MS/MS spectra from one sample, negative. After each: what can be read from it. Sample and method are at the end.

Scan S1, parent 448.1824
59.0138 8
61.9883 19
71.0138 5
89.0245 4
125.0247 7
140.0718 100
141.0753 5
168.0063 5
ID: Small ions: 140.0718 C7H10NO2-, 125.0247 C6H5O3-, 59.0138 C2H3O2-. CE 27.5.

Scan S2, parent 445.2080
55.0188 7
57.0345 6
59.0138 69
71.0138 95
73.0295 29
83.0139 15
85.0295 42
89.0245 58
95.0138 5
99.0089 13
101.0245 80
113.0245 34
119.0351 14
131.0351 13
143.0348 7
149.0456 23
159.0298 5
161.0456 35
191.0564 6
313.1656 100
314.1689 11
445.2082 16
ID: Tentatively CC1(C)C2C=C(COC3OC(COC4OCC(O)(CO)C4O)C(O)C(O)C3O)CC1C2 or a related isomer (C21H34O10, [M-H]-). (p = 0.51). CE 27.5.
Assigned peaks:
  445.2082: C21H33O10- precursor
  313.1656: C16H25O6- (loss of C5H8O4)
  191.0564: C7H11O6-
  161.0456: C6H9O5-
  159.0298: C6H7O5-
  149.0456: C5H9O5-
  143.0348: C6H7O4-
  131.0351: C5H7O4-
  119.0351: C4H7O4-
  113.0245: C5H5O3-
  101.0245: C4H5O3-
  99.0089: C4H3O3-
  95.0138: C5H3O2-
  89.0245: C3H5O3-
  85.0295: C4H5O2-
  83.0139: C4H3O2-
  73.0295: C3H5O2-
  71.0138: C3H3O2-
  59.0138: C2H3O2-
  57.0345: C3H5O-
  55.0188: C3H3O-
Ranked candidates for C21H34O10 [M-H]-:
  CC1(C)C2C=C(COC3OC(COC4OCC(O)(CO)C4O)C(O)C(O)C3O)CC1C2 9%
  CC1(C)C2CC=C(COC3OC(COC4OCC(O)(CO)C4O)C(O)C(O)C3O)C1C2 9%
  C=C1C(OC2OC(COC3OCC(O)(CO)C3O)C(O)C(O)C2O)CC2CC1C2(C)C 5%
  CC1(C)C2CC=C(COC3OC(COC4OC(CO)C(O)C4O)C(O)C(O)C3O)C1C2 3%
  not listed 74%

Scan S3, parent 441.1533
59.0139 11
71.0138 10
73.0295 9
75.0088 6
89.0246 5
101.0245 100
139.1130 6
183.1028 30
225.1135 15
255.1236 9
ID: Small ions: 139.1130 C9H15O-, 101.0245 C4H5O3-, 89.0246 C3H5O3-, 75.0088 C2H3O3-, 73.0295 C3H5O2-, 71.0138 C3H3O2-, 59.0139 C2H3O2-. CE 27.5.

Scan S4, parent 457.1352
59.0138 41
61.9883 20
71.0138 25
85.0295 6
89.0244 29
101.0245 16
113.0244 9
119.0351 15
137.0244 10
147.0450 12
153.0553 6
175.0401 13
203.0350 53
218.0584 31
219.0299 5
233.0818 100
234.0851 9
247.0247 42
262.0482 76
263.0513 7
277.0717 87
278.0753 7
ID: Best ion formula, uncertain: C20H25O12-. (p = 0.83). CE 27.5.
Assigned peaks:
  277.0717: C14H13O6- (loss of C6H12O6)
  262.0482: C13H10O6-•
  247.0247: C12H7O6-
  233.0818: C13H13O4-
  219.0299: C11H7O5-
  218.0584: C12H10O4-•
  203.0350: C11H7O4-
  175.0401: C10H7O3-
  153.0553: C8H9O3-
  147.0450: C9H7O2-
  137.0244: C7H5O3-
  119.0351: C4H7O4-
  113.0244: C5H5O3-
  101.0245: C4H5O3-
  89.0244: C3H5O3-
  85.0295: C4H5O2-
  71.0138: C3H3O2-
  59.0138: C2H3O2-

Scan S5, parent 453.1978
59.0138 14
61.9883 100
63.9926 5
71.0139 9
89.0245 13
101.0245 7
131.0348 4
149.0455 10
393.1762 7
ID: Composition C19H33O12-; not identified further. Some main peaks are unassigned, so the spectrum may be mixed. CE 27.5.

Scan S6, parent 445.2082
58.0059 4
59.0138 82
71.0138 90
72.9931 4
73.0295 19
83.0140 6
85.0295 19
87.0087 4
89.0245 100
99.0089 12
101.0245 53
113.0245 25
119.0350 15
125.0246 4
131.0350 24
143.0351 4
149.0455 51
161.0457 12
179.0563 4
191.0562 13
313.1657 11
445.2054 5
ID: Tentatively CC1(C)C2C=C(COC3OC(COC4OCC(O)(CO)C4O)C(O)C(O)C3O)CC1C2 or a related isomer (C21H34O10, [M-H]-). (p = 0.51). CE 27.5.
Assigned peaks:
  445.2054: C21H33O10- precursor
  313.1657: C16H25O6- (loss of C5H8O4)
  191.0562: C7H11O6-
  179.0563: C6H11O6-
  161.0457: C6H9O5-
  149.0455: C5H9O5-
  143.0351: C6H7O4-
  131.0350: C5H7O4-
  125.0246: C6H5O3-
  119.0350: C4H7O4-
  113.0245: C5H5O3-
  101.0245: C4H5O3-
  99.0089: C4H3O3-
  89.0245: C3H5O3-
  87.0087: C3H3O3-
  85.0295: C4H5O2-
  83.0140: C4H3O2-
  73.0295: C3H5O2-
  72.9931: C2HO3-
  71.0138: C3H3O2-
  59.0138: C2H3O2-
Ranked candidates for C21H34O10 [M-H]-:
  CC1(C)C2C=C(COC3OC(COC4OCC(O)(CO)C4O)C(O)C(O)C3O)CC1C2 9%
  CC1(C)C2CC=C(COC3OC(COC4OCC(O)(CO)C4O)C(O)C(O)C3O)C1C2 9%
  C=C1C(OC2OC(COC3OCC(O)(CO)C3O)C(O)C(O)C2O)CC2CC1C2(C)C 5%
  CC1(C)C2CC=C(COC3OC(COC4OC(CO)C(O)C4O)C(O)C(O)C3O)C1C2 3%
  not listed 74%

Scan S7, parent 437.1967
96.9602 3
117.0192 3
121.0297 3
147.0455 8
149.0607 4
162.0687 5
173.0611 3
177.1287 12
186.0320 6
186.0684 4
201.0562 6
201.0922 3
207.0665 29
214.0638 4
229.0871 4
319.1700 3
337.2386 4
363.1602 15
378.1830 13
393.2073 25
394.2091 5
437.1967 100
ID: Best ion formula, uncertain: C26H29O6-. (p = 0.84). CE 27.5.
Assigned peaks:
  437.1967: C26H29O6- precursor
  393.2073: C25H29O4- (loss of CO2)
  363.1602: C23H23O4- (loss of C3H6O2)
  229.0871: C14H13O3-
  214.0638: C13H10O3-•
  207.0665: C11H11O4-
  201.0922: C13H13O2-
  201.0562: C12H9O3-
  186.0684: C12H10O2-•
  186.0320: C11H6O3-•
  177.1287: C12H17O-
  173.0611: C11H9O2-
  162.0687: C10H10O2-•
  149.0607: C9H9O2-
  147.0455: C9H7O2-
  121.0297: C7H5O2-
  117.0192: C4H5O4-

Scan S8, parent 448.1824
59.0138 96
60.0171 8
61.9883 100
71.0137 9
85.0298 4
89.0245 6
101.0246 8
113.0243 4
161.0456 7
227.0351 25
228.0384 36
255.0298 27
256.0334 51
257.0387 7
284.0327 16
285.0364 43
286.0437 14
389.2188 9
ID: Small ions: 161.0456 C6H9O5-, 101.0246 C4H5O3-, 89.0245 C3H5O3-, 71.0137 C3H3O2-, 59.0138 C2H3O2-. CE 27.5.

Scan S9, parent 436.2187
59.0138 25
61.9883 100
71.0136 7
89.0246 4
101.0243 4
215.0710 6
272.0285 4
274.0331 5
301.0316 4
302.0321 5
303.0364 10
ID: Tentative formulas, best first: C19H34NO10- (55% of fragment height). Assuming C19H34NO10-: fragment formulas: 215.0710 C13H11O3-, 101.0243 C4H5O3-, 89.0246 C3H5O3-, 71.0136 C3H3O2-, 59.0138 C2H3O2-. CE 27.5.

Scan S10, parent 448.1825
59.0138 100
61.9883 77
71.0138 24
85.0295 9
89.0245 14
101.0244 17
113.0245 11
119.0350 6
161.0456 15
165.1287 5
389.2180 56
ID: Small ions: 119.0350 C4H7O4-, 113.0245 C5H5O3-, 101.0244 C4H5O3-, 89.0245 C3H5O3-, 85.0295 C4H5O2-, 71.0138 C3H3O2-, 59.0138 C2H3O2-. CE 27.5.

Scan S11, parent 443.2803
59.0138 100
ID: Best ion formula, uncertain: C27H39O5-. (p = 0.74). CE 27.5.
Assigned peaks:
  59.0138: C2H3O2-

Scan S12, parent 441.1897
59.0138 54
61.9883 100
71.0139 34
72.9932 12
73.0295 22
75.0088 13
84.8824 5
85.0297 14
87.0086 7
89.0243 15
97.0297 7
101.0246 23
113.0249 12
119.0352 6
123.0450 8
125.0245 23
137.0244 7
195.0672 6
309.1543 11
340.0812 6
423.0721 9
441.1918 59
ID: Small ions: 137.0244 C7H5O3-, 125.0245 C6H5O3-, 123.0450 C7H7O2-, 119.0352 C4H7O4-, 113.0249 C5H5O3-, 101.0246 C4H5O3-, 97.0297 C5H5O2-, 89.0243 C3H5O3-, 87.0086 C3H3O3-, 85.0297 C4H5O2-, 75.0088 C2H3O3-, 73.0295 C3H5O2-, 72.9932 C2HO3-, 71.0139 C3H3O2-, 59.0138 C2H3O2-. Often a marker: 89.0243 (lactate); isomers are possible. CE 27.5.

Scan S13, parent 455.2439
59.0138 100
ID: Best ion formula, uncertain: C27H35O6-. (p = 0.61). CE 27.5.
Assigned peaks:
  59.0138: C2H3O2-

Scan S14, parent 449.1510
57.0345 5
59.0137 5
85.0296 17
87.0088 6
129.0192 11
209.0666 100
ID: Small ions: 87.0088 C3H3O3-, 85.0296 C4H5O2-, 57.0345 C3H5O-. CE 27.5.

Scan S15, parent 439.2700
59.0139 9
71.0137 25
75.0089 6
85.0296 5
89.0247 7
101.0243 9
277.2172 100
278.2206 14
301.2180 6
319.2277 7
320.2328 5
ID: Ion C24H39O7-, likely [M-H]- of C24H40O7; structure open. (p = 0.85). CE 27.5.
Assigned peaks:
  319.2277: C20H31O3- (loss of C4H8O4)
  301.2180: C20H29O2- (loss of C4H10O5)
  277.2172: C18H29O2- (loss of C6H10O5)
  101.0243: C4H5O3-
  89.0247: C3H5O3-
  85.0296: C4H5O2-
  75.0089: C2H3O3-
  71.0137: C3H3O2-
  59.0139: C2H3O2-

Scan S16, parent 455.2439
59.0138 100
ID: Best ion formula, uncertain: C27H35O6-. (p = 0.61). CE 27.5.
Assigned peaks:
  59.0138: C2H3O2-

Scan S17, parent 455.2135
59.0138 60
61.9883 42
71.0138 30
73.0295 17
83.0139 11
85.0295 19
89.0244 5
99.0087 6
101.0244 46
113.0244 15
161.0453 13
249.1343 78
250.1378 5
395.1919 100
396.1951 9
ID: Composition C19H35O12-; not identified further. Class: Fatty Acyls. (p = 0.99). CE 27.5.
Assigned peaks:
  249.1343: C11H21O6-
  161.0453: C6H9O5-
  113.0244: C5H5O3-
  101.0244: C4H5O3-
  99.0087: C4H3O3-
  89.0244: C3H5O3-
  85.0295: C4H5O2-
  83.0139: C4H3O2-
  73.0295: C3H5O2-
  71.0138: C3H3O2-
  59.0138: C2H3O2-

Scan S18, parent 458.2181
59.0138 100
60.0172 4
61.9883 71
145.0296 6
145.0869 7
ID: Tentative formulas, best first: C25H32NO7- (66% of fragment height). Assuming C25H32NO7-: main product ions: 145.0869 C7H13O3-, 145.0296 C9H5O2-, 59.0138 C2H3O2-. CE 27.5.

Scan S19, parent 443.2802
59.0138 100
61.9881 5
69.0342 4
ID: Best ion formula, uncertain: C27H39O5-. (p = 0.74). CE 27.5.
Assigned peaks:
  69.0342: C4H5O-
  59.0138: C2H3O2-

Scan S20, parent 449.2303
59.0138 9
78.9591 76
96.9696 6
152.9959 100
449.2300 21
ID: Tentatively the lipid LPA 18:2;O (C21H39O8P, [M-H]-). (p = 0.94). CE 27.5.
Assigned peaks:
  449.2300: C21H38O8P- precursor
  152.9959: C3H6O5P-
  96.9696: H2O4P-
  78.9591: O3P-
  59.0138: C2H3O2-

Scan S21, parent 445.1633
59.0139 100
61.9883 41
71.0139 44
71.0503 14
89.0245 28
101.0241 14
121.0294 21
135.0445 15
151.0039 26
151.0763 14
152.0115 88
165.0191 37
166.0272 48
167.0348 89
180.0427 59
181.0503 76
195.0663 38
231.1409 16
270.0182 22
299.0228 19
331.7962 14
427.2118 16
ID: Small ions: 121.0294 C7H5O2-, 89.0245 C3H5O3-, 71.0503 C4H7O-, 71.0139 C3H3O2-, 59.0139 C2H3O2-. Often a marker: 89.0245 (lactate); isomers are possible. CE 27.5.

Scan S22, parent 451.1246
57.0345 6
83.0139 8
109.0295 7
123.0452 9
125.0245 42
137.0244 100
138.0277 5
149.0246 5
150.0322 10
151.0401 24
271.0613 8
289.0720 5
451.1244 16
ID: Tentatively Catechin 3-O-glucose, OCC1OC(OC2Cc3c(O)cc(O)cc3OC2c2ccc(O)c(O)c2)C(O)C(O)C1O or a related isomer (C21H24O11, [M-H]-). (p = 0.52). CE 27.5.
Assigned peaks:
  451.1244: C21H23O11- precursor
  289.0720: C15H13O6- (loss of C6H10O5)
  271.0613: C15H11O5- (loss of C6H12O6)
  151.0401: C8H7O3-
  149.0246: C8H5O3-
  137.0244: C7H5O3-
  125.0245: C6H5O3-
  123.0452: C7H7O2-
  109.0295: C6H5O2-
  83.0139: C4H3O2-
  57.0345: C3H5O-
Ranked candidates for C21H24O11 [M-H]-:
  Catechin 3-O-glucose, OCC1OC(OC2Cc3c(O)cc(O)cc3OC2c2ccc(O)c(O)c2)C(O)C(O)C1O 52%
  OCC1OC(CO)(OC2Cc3c(O)cc(O)cc3OC2c2ccc(O)c(O)c2)C(O)C1O 3%
  not listed 45%

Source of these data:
Organism listed for the study: Laurus nobilis
Acquired on: Q Exactive
Study: Reference metabolome of Laurus nobilis, several tissues, redundant spectra removed
